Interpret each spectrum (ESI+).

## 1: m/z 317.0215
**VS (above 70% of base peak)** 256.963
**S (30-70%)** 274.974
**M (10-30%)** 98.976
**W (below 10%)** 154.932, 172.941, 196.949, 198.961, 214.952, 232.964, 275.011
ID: Likely inorganic or metal-containing ion. RT 7 s.

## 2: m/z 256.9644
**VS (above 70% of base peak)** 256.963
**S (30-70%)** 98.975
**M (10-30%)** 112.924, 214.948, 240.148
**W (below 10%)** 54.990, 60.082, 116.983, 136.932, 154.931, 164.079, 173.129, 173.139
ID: Likely inorganic or metal-containing ion. RT 8 s.

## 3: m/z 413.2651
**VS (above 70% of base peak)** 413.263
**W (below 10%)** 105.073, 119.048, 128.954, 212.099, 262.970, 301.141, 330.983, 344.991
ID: C24H38NaO4+; most likely C24H38O4 as [M+Na]+. No structure assigned. RT 27 s.

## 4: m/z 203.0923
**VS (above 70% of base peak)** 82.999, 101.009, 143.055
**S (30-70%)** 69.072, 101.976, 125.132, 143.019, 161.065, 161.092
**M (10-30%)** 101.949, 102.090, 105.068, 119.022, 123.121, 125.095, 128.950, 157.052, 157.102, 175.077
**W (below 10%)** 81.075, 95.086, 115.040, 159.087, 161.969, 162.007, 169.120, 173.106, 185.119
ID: Small ions: 95.086 C7H11+. No formula scored well. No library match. RT 31 s.

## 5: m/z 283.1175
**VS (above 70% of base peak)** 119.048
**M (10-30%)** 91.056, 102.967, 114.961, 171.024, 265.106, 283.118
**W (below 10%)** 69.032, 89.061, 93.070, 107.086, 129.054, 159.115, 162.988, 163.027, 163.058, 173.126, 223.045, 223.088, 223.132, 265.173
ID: Mass differences fit H2O to 265.106. Formula candidates: C14H19O6+ (44% of fragment height). Top candidate: [M+H]+ of C14H18O6. If C14H19O6+: fragment formulas: 265.106 C14H17O5+, 129.054 C6H9O3+, 119.048 C8H7O+, 69.032 C4H5O+. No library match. RT 34 s.

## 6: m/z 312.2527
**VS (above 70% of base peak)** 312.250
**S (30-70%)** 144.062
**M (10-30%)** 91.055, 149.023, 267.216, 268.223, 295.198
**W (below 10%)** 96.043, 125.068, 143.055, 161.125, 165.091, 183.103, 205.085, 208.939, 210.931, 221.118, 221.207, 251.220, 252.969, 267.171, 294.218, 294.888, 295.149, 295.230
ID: Tentative composition C16H35NNaO3+. RT 50 s.
Ranked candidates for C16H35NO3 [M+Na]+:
N,N-bis(2-hydroxyethyl)dodecan-1-amine oxide, CCCCCCCCCCCC[N+]([O-])(CCO)CCO: 0.52
something else: 0.48
Assigned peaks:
312.250: C16H35NNaO3+ (precursor)
268.223: C14H31NNaO2+ loss of C2H4O
144.062: C4H11NNaO3+ loss of C12H24
91.055: C7H7+

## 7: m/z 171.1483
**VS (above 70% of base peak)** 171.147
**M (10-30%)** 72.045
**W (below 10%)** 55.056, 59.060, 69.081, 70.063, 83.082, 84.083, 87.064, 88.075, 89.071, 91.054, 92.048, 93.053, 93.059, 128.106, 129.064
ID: Tentative composition C9H19N2O+. This spectrum alone may not be enough to confirm it. RT 62 s.
Assigned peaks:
171.147: C9H19N2O+ (precursor)
128.106: C7H14NO+ loss of C2H5N
91.054: C7H7+ loss of C2H12N2O
89.071: C3H9N2O+ loss of C6H10
88.075: C4H10NO+ loss of C5H9N
72.045: C3H6NO+ loss of C6H13N

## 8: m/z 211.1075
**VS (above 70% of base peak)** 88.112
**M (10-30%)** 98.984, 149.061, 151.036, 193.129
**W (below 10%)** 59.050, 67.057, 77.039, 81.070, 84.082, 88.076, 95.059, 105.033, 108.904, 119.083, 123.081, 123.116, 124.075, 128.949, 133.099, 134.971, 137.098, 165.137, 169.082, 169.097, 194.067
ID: Tentative composition C10H15N2O3+. This spectrum alone may not be enough to confirm it. RT 70 s.

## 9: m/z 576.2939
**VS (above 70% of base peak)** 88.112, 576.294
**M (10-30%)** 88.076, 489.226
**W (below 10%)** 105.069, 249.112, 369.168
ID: Small ions: 105.069 C8H9+, 88.112 C5H14N+, 88.076 C4H10NO+. Formula candidates: C34H42NO7+ (100% of fragment height); C27H47NO10P+ (100% of fragment height). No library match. RT 94 s.

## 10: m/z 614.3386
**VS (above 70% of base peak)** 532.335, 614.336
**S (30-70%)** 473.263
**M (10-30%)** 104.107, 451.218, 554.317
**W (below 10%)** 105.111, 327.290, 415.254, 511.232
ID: Mass differences fit C2H4O2 to 554.317. Small ions: 104.107 C5H14NO+. No formula scored well. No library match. RT 120 s.

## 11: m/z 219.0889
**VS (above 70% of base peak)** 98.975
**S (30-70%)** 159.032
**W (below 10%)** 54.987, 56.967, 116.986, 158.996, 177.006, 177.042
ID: Likely metal adduct ion. RT 133 s.

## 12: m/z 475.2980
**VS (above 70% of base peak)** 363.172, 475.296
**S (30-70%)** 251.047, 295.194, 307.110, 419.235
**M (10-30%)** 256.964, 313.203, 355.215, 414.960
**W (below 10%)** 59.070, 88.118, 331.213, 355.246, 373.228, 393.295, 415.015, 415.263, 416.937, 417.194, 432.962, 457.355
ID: Mass differences fit C4H8 to 419.235. Formula candidates: C27H43N2O3S+ (71% of fragment height). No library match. RT 137 s.

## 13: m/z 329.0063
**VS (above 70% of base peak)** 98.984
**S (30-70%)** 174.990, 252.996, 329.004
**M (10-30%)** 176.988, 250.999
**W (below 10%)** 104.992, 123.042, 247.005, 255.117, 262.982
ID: Formula candidates: C9H12N2NaO6P2+ (84% of fragment height). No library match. RT 142 s.

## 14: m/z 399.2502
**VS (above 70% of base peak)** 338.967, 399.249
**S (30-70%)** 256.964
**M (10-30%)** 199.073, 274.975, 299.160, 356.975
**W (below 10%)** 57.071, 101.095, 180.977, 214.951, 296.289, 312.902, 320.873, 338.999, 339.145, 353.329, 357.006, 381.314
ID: Tentative composition C18H40O7P+. RT 147 s.

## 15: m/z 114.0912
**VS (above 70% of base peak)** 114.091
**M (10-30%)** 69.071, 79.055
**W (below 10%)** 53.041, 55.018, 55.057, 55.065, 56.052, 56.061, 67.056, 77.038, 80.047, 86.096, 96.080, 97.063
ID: Tentative composition C6H12NO+. This spectrum alone may not be enough to confirm it. RT 151 s.

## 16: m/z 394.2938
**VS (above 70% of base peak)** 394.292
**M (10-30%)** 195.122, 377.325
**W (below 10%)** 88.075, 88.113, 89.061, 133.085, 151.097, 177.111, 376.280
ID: C21H41NNaO4+; most likely C21H41NO4 as [M+Na]+. No structure assigned. RT 158 s.
Assigned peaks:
394.292: C21H41NNaO4+ (precursor)
376.280: C21H39NNaO3+ loss of H2O
88.113: C5H14N+
88.075: C4H10NO+

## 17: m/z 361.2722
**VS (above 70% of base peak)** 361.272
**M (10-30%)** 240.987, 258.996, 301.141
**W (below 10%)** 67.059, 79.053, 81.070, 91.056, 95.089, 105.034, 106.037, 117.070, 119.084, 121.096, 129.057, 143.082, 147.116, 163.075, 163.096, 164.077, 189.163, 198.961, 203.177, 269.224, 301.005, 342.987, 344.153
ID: Small ions: 147.116 C11H15+, 119.084 C9H11+, 117.070 C9H9+, 81.070 C6H9+, 79.053 C6H7+. No formula scored well. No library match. RT 334 s.

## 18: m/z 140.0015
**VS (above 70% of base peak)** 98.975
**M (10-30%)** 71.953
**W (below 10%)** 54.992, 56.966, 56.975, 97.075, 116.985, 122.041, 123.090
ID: Likely inorganic or metal-containing ion. RT 396 s.

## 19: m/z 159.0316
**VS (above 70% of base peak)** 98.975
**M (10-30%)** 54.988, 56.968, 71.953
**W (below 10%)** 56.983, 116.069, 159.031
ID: Likely inorganic or metal-containing ion. RT 399 s.

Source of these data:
Preparation in this study: Serum lipid extraction.
Sample metadata: method: LC-QTOF positive mode; material: lipid standards; run type: standard
Project: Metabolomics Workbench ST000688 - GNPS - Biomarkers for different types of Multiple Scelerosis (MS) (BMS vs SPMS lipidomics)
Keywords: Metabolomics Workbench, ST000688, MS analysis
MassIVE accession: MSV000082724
